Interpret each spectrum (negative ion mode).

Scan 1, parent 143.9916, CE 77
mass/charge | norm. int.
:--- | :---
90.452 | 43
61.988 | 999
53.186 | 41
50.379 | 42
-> Probably not a sample metabolite as such: salt cluster ion, C2H3NO5Na-. This scan alone may not settle the call. Retention time: 574 s.

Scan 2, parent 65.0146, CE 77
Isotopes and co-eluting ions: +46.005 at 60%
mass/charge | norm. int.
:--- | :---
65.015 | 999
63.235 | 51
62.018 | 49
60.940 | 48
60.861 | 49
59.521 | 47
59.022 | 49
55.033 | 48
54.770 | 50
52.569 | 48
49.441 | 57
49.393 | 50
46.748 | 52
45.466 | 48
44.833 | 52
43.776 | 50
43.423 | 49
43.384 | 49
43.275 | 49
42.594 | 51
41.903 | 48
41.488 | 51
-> Ion formula probably C3HN2-. Retention time: 576 s.

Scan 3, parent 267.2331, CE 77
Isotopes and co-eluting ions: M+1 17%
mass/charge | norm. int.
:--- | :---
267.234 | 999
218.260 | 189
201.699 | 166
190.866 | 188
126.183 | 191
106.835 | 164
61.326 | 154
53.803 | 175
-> Ion formula probably C17H31O2-. This scan alone may not settle the call. Much of the strong signal is not assigned to this ion. Retention time: 575 s.

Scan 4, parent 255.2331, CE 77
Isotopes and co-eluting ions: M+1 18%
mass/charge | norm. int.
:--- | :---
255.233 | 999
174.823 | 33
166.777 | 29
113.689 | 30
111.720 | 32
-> Ion formula probably C16H31O2-. This scan alone may not settle the call. Retention time: 576 s.

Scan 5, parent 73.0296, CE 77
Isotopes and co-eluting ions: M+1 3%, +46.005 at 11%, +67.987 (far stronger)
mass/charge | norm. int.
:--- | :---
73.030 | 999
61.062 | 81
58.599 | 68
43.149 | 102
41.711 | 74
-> The ion is C3H5O2-. This scan alone may not settle the call. Retention time: 576 s.

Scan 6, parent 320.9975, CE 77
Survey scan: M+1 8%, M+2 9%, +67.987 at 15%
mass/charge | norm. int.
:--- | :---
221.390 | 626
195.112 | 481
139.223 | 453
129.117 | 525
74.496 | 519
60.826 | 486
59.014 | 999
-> Probably not a sample metabolite as such: salt cluster ion, C8H12O8Na2K-. This scan alone may not settle the call. Retention time: 576 s.

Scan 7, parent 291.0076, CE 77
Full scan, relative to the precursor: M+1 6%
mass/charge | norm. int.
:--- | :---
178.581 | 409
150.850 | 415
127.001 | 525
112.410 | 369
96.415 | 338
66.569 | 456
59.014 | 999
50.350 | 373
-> Ion formula probably C7H14Cl2N2O4P-. Much of the strong signal is not assigned to this ion. Retention time: 574 s.

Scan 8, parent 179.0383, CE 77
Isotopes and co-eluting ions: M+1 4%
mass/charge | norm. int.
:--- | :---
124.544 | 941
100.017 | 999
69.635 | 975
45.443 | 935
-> Ion formula probably C6H11O4S-. This scan alone may not settle the call. Much of the strong signal is not assigned to this ion. Retention time: 575 s.

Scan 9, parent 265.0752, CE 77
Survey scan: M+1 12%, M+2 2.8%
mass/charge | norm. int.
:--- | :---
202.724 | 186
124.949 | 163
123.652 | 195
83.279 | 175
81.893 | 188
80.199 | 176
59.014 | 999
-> Ion formula probably C10H17O6S-. Much of the strong signal is not assigned to this ion. Retention time: 577 s.

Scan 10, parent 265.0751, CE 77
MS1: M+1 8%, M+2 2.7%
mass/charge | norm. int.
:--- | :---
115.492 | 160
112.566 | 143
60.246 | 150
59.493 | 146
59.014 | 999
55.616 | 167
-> Ion formula probably C10H17O6S-. This scan alone may not settle the call. Retention time: 573 s.
Annotated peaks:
m/z 59.014 C2H3O2-

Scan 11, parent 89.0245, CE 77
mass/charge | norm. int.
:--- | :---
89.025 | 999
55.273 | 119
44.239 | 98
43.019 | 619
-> The ion is C3H5O3-. This scan alone may not settle the call. Retention time: 574 s.
Annotated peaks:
m/z 43.019 C2H3O- (CH2O2 lost)
m/z 89.025 precursor

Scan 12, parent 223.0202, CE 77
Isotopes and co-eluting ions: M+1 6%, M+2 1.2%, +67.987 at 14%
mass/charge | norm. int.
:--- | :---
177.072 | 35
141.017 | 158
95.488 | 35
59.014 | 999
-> Probably not a sample metabolite as such: salt cluster ion, C6H9O6Na2-. Retention time: 576 s.

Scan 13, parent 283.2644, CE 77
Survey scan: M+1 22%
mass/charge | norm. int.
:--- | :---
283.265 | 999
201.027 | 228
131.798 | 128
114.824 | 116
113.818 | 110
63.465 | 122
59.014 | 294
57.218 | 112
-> Likely formula C18H36O2 ([M-H]-, ion C18H35O2-). Retention time: 575 s.

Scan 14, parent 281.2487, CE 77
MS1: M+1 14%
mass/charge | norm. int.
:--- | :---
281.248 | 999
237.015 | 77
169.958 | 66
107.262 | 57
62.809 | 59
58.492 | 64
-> The ion is C18H33O2-. This scan alone may not settle the call. Retention time: 573 s.

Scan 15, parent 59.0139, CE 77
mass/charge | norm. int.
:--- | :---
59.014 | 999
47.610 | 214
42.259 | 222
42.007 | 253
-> The ion is C2H3O2-. This scan alone may not settle the call. Retention time: 575 s.

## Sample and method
Source: Escherichia coli
MS platform: Thermo Orbitrap Exploris 240
Preparation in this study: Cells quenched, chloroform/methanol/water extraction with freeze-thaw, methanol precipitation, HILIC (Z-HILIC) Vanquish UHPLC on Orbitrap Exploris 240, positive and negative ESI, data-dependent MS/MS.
Time: 0 h
Strain: clinical isolate
Material: bacterial cell pellet
Dose: 4x MIC
Dataset: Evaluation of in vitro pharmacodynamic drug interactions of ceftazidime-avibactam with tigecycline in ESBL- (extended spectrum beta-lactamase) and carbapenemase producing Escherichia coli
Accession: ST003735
